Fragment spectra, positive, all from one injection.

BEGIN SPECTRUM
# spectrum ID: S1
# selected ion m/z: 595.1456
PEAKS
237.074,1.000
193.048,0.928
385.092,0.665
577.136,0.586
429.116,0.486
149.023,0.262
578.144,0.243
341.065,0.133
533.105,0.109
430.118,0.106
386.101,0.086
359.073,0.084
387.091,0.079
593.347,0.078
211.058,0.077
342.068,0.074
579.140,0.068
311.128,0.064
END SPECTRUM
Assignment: Mass differences fit H2O to 577.136. Assigned ions: 577.136 C30H25O12+, 385.092 C20H17O8+, 341.065 C18H13O7+, 237.074 C12H13O5+, 193.048 C10H9O4+, 149.023 C8H5O3+. Tentatively O=C(O)c1ccc(C(=O)OCCOC(=O)c2ccc(C(=O)OCCOC(=O)c3ccc(C(=O)OCCO)cc3)cc2)cc1 (C30H26O13, [M+H]+). Estimated probability 0.58. Observed at 5.1 min.
Structure candidates for C30H26O13 [M+H]+, most likely first: O=C(O)c1ccc(C(=O)OCCOC(=O)c2ccc(C(=O)OCCOC(=O)c3ccc(C(=O)OCCO)cc3)cc2)cc1, p=0.58; something else, p=0.42

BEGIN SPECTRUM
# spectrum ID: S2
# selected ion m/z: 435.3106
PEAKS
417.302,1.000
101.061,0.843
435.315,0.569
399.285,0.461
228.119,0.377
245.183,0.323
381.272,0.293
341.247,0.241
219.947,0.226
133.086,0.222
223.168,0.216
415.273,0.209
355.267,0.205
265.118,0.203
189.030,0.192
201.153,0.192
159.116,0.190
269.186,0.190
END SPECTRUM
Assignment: Mass differences fit H2O to 417.302. Best ion formula, uncertain: C26H43O5+. Much of the strong signal is not assigned to this ion. Observed at 5.1 min.

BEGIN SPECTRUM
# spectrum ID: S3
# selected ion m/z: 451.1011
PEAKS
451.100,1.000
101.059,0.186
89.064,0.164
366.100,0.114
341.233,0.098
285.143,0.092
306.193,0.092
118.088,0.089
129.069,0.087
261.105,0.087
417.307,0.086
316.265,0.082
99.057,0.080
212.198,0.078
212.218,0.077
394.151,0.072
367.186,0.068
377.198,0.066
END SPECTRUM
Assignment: Best ion formula, uncertain: C22H20NaO9+. Another ion of the same compound would help confirm this. Observed at 5.1 min.

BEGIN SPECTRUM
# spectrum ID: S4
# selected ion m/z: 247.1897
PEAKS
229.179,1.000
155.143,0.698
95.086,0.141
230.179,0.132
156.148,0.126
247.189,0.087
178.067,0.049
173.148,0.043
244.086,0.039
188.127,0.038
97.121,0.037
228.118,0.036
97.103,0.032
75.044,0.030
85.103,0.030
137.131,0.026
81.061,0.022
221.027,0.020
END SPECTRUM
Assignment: Mass differences fit H2O to 229.179. Tentatively the lipid MG 10:0 (C13H26O4, [M+H]+). Estimated probability 0.69. Observed at 5.1 min.

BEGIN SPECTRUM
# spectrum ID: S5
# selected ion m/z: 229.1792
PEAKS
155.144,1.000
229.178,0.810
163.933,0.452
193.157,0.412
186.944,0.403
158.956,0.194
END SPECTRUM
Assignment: Mass differences fit 2 H2O to 193.157. Best ion formula, uncertain: C13H25O3+. Estimated probability 0.72. Observed at 5.1 min.

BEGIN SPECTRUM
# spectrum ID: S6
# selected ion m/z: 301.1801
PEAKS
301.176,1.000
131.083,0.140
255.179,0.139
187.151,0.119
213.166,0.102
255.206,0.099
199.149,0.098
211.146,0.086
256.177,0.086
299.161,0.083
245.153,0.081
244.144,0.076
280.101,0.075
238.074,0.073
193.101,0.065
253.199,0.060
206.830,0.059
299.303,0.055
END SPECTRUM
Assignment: Best ion formula, uncertain: C19H25O3+. This scan alone may not settle the call. Observed at 5.1 min.

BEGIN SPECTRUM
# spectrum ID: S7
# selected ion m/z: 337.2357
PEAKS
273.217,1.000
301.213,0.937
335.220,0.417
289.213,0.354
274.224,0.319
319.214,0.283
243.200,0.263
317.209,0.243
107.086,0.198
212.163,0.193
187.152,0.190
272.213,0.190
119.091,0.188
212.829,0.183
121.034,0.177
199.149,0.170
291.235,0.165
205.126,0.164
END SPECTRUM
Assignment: Mass differences fit 2 H2O to 301.213, CH2O2 + H2O to 273.217. Low-mass fragments fit 107.086 C8H11+. Observed at 5.1 min.

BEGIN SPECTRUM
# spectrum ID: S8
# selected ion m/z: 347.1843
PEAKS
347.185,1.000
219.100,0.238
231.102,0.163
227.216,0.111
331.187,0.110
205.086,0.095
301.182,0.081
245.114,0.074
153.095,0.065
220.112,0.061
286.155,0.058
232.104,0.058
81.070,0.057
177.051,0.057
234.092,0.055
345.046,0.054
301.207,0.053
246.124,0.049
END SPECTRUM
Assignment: Ion formula C20H27O5+; adduct and structure open. Observed at 5.2 min.

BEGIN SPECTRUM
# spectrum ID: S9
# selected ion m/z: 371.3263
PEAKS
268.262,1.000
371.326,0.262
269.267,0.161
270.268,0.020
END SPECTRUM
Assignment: Best ion formula, uncertain: C21H43N2O3+. Estimated probability 0.77. Observed at 5.2 min.

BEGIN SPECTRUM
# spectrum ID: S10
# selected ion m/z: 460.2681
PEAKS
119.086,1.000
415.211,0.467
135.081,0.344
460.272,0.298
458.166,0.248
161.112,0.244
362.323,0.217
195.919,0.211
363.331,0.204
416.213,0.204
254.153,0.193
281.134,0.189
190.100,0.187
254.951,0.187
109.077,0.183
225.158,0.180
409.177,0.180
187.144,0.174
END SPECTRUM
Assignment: Mass differences fit C2H7N to 415.211. Low-mass fragments fit 109.077 C6H9N2+. Observed at 5.3 min.

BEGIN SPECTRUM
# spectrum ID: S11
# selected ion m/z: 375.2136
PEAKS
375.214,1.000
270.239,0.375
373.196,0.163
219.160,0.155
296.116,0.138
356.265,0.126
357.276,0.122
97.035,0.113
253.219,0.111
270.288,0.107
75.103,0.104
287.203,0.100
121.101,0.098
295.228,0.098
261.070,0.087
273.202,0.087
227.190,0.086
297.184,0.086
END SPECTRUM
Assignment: Best ion formula, uncertain: C20H32NaO5+. Another ion of the same compound would help confirm this. Observed at 5.3 min.

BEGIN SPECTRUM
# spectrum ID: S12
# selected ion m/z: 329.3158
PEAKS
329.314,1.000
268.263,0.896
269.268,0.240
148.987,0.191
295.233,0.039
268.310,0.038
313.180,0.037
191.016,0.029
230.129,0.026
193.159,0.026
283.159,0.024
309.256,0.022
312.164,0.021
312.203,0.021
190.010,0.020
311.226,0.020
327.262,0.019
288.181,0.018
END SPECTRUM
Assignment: Likely formula C19H40N2O2 ([M+H]+, ion C19H41N2O2+). This scan alone may not settle the call. Estimated probability 0.90. Observed at 5.3 min.
Structure candidates for C19H40N2O2 [M+H]+, most likely first: N,N-dimethyl-3-(tetradecanoylamino)propan-1-amine oxide, CCCCCCCCCCCCCC(=O)NCCC[N+](C)(C)[O-], p=0.42; something else, p=0.58

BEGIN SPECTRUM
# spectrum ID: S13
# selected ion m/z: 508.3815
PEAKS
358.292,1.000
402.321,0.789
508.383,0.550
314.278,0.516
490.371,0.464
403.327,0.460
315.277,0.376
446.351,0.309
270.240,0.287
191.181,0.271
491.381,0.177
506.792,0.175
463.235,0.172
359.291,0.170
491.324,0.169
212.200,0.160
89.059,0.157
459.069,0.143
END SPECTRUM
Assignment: Mass differences fit H2O to 490.371. Ranked ion formulas (unconfirmed): C26H54NO8+ (78% of fragment height). If right, neutral C26H53NO8, [M+H]+. Assuming C26H54NO8+: fragment formulas: 402.321 C22H44NO5+, 358.292 C20H40NO4+. Observed at 5.4 min.

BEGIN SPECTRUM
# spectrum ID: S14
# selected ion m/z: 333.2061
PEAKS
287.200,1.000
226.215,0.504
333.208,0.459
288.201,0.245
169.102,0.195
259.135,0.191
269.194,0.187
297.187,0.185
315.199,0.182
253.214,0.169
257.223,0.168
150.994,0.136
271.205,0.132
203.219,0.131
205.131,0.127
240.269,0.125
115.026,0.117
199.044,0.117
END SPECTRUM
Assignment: Mass differences fit 2 H2O to 297.187, CH2O2 to 287.200. Likely formula C20H28O4 ([M+H]+, ion C20H29O4+). Estimated probability 0.77. Observed at 5.4 min.

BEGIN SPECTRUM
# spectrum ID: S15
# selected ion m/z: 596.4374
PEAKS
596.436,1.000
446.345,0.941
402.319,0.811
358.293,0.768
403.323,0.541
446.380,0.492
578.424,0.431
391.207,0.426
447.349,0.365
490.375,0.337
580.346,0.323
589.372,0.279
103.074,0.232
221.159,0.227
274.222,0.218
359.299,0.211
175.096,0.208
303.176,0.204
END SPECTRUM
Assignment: Mass differences fit H2O to 578.424. Likely formula C30H61NO10 ([M+H]+, ion C30H62NO10+). This scan alone may not settle the call. Estimated probability 0.76. Observed at 5.4 min.
Structure candidates for C30H61NO10 [M+H]+, most likely first: CCCCCCCCCCCC(=O)N(CCOCCOCCOCCO)CCOCCOCCOCCOCCO (in silico), p=0.12; CCCCCCCCCCCC(=O)NCCOCCOCCOCCOCCOCCOCCOCCOCCO, p=0.04; something else, p=0.84

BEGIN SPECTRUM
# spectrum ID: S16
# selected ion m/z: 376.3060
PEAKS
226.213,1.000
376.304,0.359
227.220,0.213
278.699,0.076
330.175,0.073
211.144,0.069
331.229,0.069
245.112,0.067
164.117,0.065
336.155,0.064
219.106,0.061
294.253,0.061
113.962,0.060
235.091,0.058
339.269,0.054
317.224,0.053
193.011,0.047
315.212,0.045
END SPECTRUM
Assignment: Best ion formula, uncertain: C20H42NO5+. This scan alone may not settle the call. Observed at 5.4 min.

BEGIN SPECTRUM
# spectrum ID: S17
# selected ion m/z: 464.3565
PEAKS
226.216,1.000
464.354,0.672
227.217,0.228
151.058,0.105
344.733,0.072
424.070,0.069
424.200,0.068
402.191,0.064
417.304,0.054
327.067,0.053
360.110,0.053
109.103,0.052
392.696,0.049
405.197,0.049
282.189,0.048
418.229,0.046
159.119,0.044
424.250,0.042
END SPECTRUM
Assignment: Peaks explained: 282.189 C12H28NO6+, 226.216 C14H28NO+, 159.119 C12H15+, 109.103 C8H13+. Best ion formula, uncertain: C24H50NO7+. Estimated probability 0.54. Observed at 5.4 min.

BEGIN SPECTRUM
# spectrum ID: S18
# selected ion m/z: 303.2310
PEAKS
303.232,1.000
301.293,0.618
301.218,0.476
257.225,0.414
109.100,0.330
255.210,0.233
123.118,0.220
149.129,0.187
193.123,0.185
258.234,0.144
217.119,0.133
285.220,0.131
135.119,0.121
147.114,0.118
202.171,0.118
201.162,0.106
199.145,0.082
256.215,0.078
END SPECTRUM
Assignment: Mass differences fit H2O to 285.220, CH2O2 to 257.225. Assigned ions: 257.225 C19H29+, 109.100 C8H13+. Ion formula C20H31O2+; adduct and structure open. Estimated probability 0.99. Observed at 5.5 min.

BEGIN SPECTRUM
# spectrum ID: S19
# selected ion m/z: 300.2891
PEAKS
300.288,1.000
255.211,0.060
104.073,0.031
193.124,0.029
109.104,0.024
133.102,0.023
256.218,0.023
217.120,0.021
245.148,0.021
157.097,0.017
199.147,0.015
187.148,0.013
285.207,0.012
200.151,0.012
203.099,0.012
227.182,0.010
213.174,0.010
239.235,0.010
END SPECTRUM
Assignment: Best ion formula, uncertain: C18H38NO2+. This scan alone may not settle the call. Observed at 5.5 min.

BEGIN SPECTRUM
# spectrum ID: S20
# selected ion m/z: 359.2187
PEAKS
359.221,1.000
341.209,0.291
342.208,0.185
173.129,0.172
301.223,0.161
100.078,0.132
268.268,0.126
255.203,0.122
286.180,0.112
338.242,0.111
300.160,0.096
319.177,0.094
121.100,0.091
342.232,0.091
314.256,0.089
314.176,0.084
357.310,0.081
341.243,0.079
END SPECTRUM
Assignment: Mass differences fit H2O to 341.209. Ion formula C20H32NaO4+; adduct and structure open. This scan alone may not settle the call. Observed at 5.5 min.

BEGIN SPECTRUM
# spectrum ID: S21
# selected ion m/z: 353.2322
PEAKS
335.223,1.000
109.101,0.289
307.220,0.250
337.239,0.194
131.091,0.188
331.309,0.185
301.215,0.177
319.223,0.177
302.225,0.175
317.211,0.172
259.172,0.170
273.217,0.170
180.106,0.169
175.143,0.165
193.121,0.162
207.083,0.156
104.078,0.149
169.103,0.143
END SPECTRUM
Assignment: Mass differences fit H2O to 335.223, 2 H2O to 317.211. Ion formula C20H33O5+; adduct and structure open. Observed at 5.5 min.

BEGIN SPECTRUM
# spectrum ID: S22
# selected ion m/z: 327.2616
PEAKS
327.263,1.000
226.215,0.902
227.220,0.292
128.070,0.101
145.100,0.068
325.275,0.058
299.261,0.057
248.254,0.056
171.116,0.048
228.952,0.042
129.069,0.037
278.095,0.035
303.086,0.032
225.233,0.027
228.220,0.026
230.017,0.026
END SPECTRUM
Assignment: Likely formula C18H34N2O3 ([M+H]+, ion C18H35N2O3+). This scan alone may not settle the call. Estimated probability 0.79. Observed at 5.5 min.

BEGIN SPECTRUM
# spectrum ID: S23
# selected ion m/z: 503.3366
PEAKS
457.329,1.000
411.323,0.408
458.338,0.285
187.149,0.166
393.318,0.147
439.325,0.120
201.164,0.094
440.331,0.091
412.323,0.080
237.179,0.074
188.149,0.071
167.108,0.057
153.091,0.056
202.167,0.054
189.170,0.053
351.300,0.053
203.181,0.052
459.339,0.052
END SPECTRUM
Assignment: Mass differences fit CH2O2 to 457.329. Likely formula C30H46O6 ([M+H]+, ion C30H47O6+). Estimated probability 0.83. Observed at 5.5 min.
Structure candidates for C30H46O6 [M+H]+, most likely first: CC1(C)CCC2(C(=O)O)CCC3(C)C(=CCC4C(C)(CC(=O)O)C(C(C)(C)C(=O)O)CCC43C)C2C1, p=0.14; Medicagenic acid, CC1(C)CCC2(C(=O)O)CCC3(C)C(=CCC4C5(C)CC(O)C(O)C(C)(C(=O)O)C5CCC43C)C2C1, p=0.08; C=C(C)C1CCC2(C(=O)O)CCC3(C)C(CCC4C(C)(CC(=O)O)C(C(C)(C)C(=O)O)CCC43C)C12, p=0.04; something else, p=0.74

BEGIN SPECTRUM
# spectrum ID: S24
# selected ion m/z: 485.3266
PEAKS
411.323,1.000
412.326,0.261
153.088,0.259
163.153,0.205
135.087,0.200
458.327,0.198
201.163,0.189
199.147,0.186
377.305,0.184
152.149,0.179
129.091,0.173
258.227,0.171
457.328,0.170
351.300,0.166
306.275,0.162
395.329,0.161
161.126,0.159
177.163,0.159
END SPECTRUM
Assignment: Mass differences fit CO to 457.328, C2H2O3 to 411.323. Best ion formula, uncertain: C30H45O5+. Estimated probability 0.81. Observed at 5.5 min.

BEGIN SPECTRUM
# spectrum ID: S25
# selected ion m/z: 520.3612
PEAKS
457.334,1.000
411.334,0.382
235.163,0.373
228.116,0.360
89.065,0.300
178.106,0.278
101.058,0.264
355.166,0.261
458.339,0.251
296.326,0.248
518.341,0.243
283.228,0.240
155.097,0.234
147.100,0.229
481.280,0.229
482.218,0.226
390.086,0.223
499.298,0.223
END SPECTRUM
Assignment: Best ion formula, uncertain: C30H50NO6+. This scan alone may not settle the call. Observed at 5.5 min.

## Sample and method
Organism: Homo sapiens
Mass spectrometer: maXis
Preparation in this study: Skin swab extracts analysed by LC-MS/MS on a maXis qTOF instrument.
Sample: material: skin swab extract
Data set: skin swabs
Keywords: skin swabs, lesions
Accession: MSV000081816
